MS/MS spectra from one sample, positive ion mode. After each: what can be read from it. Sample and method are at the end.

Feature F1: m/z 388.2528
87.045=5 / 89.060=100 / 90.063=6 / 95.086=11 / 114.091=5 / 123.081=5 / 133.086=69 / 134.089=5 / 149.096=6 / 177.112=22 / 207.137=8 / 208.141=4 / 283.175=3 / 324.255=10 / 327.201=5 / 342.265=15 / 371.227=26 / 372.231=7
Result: [M+NH4]+ of C16H34O9, probably Octaethylene glycol, OCCOCCOCCOCCOCCOCCOCCOCCO. Class: Organooxygen compounds. tR 2.0 min.
Peaks: 87.045: C4H7O2+ | 89.060: C4H9O2+ (*CCOCCO) | 95.086: C7H11+ | 133.086: C6H13O3+ (*CCOCCOCCO) | 149.096: C10H13O+ | 177.112: C8H17O4+ (*CCOCCOCCOCCO) | 207.137: C13H19O2+ | 327.201: C14H31O8+ (*OCCOCCOCCOCCOCCOCCOCCO) | 371.227: C16H35O9+
Structure candidates for C16H34O9 [M+NH4]+, most likely first: Octaethylene glycol, OCCOCCOCCOCCOCCOCCOCCOCCO: 0.86 | none of these: 0.14

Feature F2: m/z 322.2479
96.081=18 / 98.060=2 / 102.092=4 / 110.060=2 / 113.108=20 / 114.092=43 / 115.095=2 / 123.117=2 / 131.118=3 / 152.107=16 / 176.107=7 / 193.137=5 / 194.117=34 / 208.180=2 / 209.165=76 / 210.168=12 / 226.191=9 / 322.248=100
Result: Ion formula probably C18H32N3O2+. A better scan would help confirm this. tR 2.0 min.
Peaks: 96.081: C6H10N+ | 102.092: C5H12NO+ | 113.108: C6H13N2+ | 114.092: C6H12NO+ | 152.107: C9H14NO+ | 176.107: C11H14NO+ | 194.117: C11H16NO2+ | 209.165: C12H21N2O+ | 226.191: C12H24N3O+ | 322.248: C18H32N3O2+ precursor

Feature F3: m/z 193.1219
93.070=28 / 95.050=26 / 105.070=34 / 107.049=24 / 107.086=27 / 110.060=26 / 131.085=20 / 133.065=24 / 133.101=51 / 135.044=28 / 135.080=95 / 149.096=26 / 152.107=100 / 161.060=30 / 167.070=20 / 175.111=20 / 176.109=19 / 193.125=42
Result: The ion is C12H17O2+. tR 2.0 min.
Peaks: 93.070: C7H9+ | 95.050: C6H7O+ | 105.070: C8H9+ | 107.049: C7H7O+ | 107.086: C8H11+ | 131.085: C10H11+ | 133.065: C9H9O+ | 133.101: C10H13+ | 135.044: C8H7O2+ | 149.096: C10H13O+ | 175.111: C12H15O+
Structure candidates for C12H18O3 [M+H-H2O]+, most likely first: Jasmonic acid, CCC=CCC1C(=O)CCC1CC(=O)O: 0.11 | none of these: 0.89

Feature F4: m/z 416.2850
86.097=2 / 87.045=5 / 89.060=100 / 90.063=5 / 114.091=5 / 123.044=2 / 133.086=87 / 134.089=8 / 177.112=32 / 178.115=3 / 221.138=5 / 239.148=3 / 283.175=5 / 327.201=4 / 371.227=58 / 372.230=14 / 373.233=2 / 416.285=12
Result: Ion C18H42NO9+, likely [M+NH4]+ of C18H38O9; structure open. Class: Organooxygen compounds. tR 2.0 min.
Peaks: 87.045: C4H7O2+ | 89.060: C4H9O2+ | 133.086: C6H13O3+ | 177.112: C8H17O4+ | 221.138: C10H21O5+ | 283.175: C12H27O7+ | 327.201: C14H31O8+ | 371.227: C16H35O9+ | 416.285: C18H42NO9+ precursor
Structure candidates for C18H38O9 [M+NH4]+, most likely first: 3,6,9,12,15,18,21,24-octaoxahexacosan-1-ol, CCOCCOCCOCCOCCOCCOCCOCCOCCO: 0.41 | none of these: 0.59

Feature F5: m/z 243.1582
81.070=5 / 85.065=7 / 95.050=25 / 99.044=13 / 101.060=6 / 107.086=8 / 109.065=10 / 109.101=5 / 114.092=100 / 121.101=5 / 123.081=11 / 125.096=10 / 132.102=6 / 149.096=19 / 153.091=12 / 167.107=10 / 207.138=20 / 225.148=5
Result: Ion C13H23O4+, likely [M+H]+ of C13H22O4; structure open. tR 2.1 min.
Peaks: 81.070: C6H9+ | 85.065: C5H9O+ | 95.050: C6H7O+ | 99.044: C5H7O2+ | 101.060: C5H9O2+ | 107.086: C8H11+ | 109.065: C7H9O+ | 109.101: C8H13+ | 149.096: C10H13O+ | 153.091: C9H13O2+ | 167.107: C10H15O2+ | 207.138: C13H19O2+ | 225.148: C13H21O3+

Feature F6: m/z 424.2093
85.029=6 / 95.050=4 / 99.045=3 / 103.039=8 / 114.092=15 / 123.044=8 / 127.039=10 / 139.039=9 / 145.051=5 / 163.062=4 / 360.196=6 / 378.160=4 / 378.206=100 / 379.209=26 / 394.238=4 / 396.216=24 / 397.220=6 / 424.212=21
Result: Ion formula probably C25H30NO5+. tR 2.1 min.
Peaks: 85.029: C4H5O2+ | 103.039: C4H7O3+ | 114.092: C6H12NO+ | 123.044: C7H7O2+ | 127.039: C6H7O3+ | 139.039: C7H7O3+ | 360.196: C24H26NO2+ | 378.206: C24H28NO3+ | 396.216: C24H30NO4+ | 424.212: C25H30NO5+ precursor

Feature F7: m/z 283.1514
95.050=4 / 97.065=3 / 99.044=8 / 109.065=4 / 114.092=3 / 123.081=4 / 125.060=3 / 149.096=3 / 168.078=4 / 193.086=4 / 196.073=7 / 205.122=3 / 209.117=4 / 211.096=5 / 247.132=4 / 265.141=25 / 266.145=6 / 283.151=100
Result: Ion C13H24NaO5+, likely [M+Na]+ of C13H24O5; structure open. tR 2.1 min.
Peaks: 95.050: C6H7O+ | 97.065: C6H9O+ | 99.044: C5H7O2+ | 109.065: C7H9O+ | 125.060: C7H9O2+ | 149.096: C10H13O+ | 205.122: C13H17O2+ | 209.117: C12H17O3+ | 265.141: C13H22NaO4+ | 283.151: C13H24NaO5+ precursor

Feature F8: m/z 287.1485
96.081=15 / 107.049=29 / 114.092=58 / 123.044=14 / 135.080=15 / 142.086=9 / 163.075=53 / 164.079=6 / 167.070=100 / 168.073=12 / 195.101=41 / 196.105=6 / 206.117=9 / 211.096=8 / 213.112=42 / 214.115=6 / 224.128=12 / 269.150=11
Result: Ion C14H23O6+, likely [M+H]+ of C14H22O6; structure open. tR 2.1 min.
Peaks: 107.049: C7H7O+ | 123.044: C7H7O2+ | 167.070: C9H11O3+ | 195.101: C11H15O3+ | 211.096: C11H15O4+ | 213.112: C11H17O4+
Structure candidates for C14H22O6 [M+H]+, most likely first: COc1cc(CCCO)cc(OC)c1OC(CO)CO: 0.14 | none of these: 0.86

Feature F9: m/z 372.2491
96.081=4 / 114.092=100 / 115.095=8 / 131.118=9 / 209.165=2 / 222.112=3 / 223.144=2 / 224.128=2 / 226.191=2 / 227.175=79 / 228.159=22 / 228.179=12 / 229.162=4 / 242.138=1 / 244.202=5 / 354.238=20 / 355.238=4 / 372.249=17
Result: Ion formula probably C18H34N3O5+. tR 2.1 min.
Peaks: 114.092: C6H12NO+ | 131.118: C6H15N2O+ | 227.175: C12H23N2O2+ | 228.159: C12H22NO3+ | 244.202: C12H26N3O2+ | 354.238: C18H32N3O4+ | 372.249: C18H34N3O5+ precursor

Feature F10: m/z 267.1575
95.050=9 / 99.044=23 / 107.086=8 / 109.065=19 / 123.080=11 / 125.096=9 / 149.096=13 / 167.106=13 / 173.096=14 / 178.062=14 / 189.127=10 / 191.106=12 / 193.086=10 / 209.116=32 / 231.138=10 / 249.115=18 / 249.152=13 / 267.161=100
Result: The ion is C15H23O4+. A better scan would help confirm this. tR 2.1 min.
Peaks: 95.050: C6H7O+ | 99.044: C5H7O2+ | 107.086: C8H11+ | 109.065: C7H9O+ | 149.096: C10H13O+ | 167.106: C10H15O2+ | 173.096: C12H13O+ | 178.062: C10H10O3+• | 189.127: C13H17O+ | 191.106: C12H15O2+ | 193.086: C11H13O3+ | 209.116: C12H17O3+ | 231.138: C15H19O2+ | 267.161: C15H23O4+ precursor

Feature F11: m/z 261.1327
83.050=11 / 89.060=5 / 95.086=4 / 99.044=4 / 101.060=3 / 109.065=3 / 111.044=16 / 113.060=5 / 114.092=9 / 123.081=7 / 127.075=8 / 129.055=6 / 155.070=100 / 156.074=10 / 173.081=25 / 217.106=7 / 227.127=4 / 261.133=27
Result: Reads as magnesium adduct ion (MgC12H19N3O2+). tR 2.1 min.

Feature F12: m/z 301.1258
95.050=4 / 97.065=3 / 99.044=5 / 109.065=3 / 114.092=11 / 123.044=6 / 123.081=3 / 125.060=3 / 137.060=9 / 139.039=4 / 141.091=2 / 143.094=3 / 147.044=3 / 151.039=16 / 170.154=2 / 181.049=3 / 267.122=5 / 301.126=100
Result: Ion C12H22NaO7+, likely [M+Na]+ of C12H22O7; structure open. Another ion of the same compound would help confirm this. tR 2.1 min.
Peaks: 95.050: C6H7O+ | 97.065: C6H9O+ | 99.044: C5H7O2+ | 109.065: C7H9O+ | 123.044: C7H7O2+ | 125.060: C7H9O2+ | 137.060: C8H9O2+ | 139.039: C7H7O3+ | 141.091: C8H13O2+ | 147.044: C9H7O2+ | 151.039: C8H7O3+ | 181.049: C9H9O4+ | 301.126: C12H22NaO7+ precursor

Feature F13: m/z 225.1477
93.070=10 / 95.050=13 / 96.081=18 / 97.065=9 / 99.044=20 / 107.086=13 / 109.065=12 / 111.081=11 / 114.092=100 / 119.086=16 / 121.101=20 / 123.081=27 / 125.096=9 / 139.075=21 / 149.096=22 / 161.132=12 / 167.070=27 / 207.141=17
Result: Ion C13H21O3+, likely [M+H]+ of C13H20O3; structure open. tR 2.1 min.
Peaks: 93.070: C7H9+ | 95.050: C6H7O+ | 97.065: C6H9O+ | 99.044: C5H7O2+ | 107.086: C8H11+ | 109.065: C7H9O+ | 111.081: C7H11O+ | 119.086: C9H11+ | 139.075: C8H11O2+ | 149.096: C10H13O+ | 161.132: C12H17+ | 167.070: C9H11O3+

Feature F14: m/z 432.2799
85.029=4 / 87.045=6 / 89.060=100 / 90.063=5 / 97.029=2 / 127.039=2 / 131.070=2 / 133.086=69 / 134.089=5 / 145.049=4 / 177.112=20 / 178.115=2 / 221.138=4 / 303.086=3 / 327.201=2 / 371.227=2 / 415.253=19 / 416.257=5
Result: [M+NH4]+ of C18H38O10, probably Nonaethylene glycol, OCCOCCOCCOCCOCCOCCOCCOCCOCCO. Class: Organooxygen compounds. tR 2.2 min.
Peaks: 85.029: C4H5O2+ | 87.045: C4H7O2+ | 89.060: C4H9O2+ (*CCOCCO) | 133.086: C6H13O3+ (*CCOCCOCCO) | 177.112: C8H17O4+ (*CCOCCOCCOCCO) | 415.253: C18H39O10+
Structure candidates for C18H38O10 [M+NH4]+, most likely first: Nonaethylene glycol, OCCOCCOCCOCCOCCOCCOCCOCCOCCO: 0.87 | none of these: 0.13

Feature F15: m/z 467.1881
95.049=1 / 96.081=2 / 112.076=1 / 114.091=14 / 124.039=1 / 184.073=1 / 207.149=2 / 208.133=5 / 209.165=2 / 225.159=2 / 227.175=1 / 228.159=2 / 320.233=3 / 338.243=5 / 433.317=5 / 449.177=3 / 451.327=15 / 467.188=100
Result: The ion is C21H32NaO10+. A better scan would help confirm this. tR 2.2 min.

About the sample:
Listed for the study as a whole: Homo sapiens, environmental samples
MS platform: Orbitrap (Q-Exactive)
Preparation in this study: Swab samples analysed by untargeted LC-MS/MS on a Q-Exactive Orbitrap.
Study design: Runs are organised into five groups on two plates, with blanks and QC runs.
This injection: material: swab
